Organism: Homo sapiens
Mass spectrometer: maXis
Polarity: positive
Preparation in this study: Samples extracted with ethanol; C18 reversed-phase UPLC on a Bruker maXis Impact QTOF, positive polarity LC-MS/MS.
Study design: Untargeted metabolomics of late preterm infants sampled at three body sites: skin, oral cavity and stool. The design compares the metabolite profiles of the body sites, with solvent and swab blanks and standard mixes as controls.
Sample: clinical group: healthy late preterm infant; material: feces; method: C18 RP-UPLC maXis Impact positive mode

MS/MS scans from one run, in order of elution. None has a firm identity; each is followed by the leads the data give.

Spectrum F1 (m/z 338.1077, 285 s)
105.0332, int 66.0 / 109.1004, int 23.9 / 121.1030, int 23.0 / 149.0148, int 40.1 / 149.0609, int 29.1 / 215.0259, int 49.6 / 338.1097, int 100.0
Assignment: Best ion formula, uncertain: C18H18NaO5+. What was isolated is the M+1 isotope of that ion.

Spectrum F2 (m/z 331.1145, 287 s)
105.0338, int 26.2 = C7H5O+ / 149.0597, int 100.0 = C9H9O2+ / 150.0627, int 9.6 / 331.1155, int 12.7 = C16H20NaO6+ (precursor)
Assignment: C16H20NaO6+; most likely C16H20O6 as [M+Na]+. No structure assigned. Confidence 0.84.
Chance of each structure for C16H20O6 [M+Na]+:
2-[2-(2-prop-2-enoyloxyethoxy)ethoxy]ethyl benzoate, C=CC(=O)OCCOCCOCCOC(=O)c1ccccc1 (0.09)
CCOC(=O)CC1(C2(c3ccccc3)OCCO2)OCCO1 (0.08)
something else (0.83)

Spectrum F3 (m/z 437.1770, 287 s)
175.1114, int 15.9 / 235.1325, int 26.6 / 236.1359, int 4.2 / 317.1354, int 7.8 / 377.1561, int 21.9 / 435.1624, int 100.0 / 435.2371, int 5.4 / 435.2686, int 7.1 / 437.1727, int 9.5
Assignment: C20H30NaO9+; most likely C20H30O9 as [M+Na]+. No structure assigned.
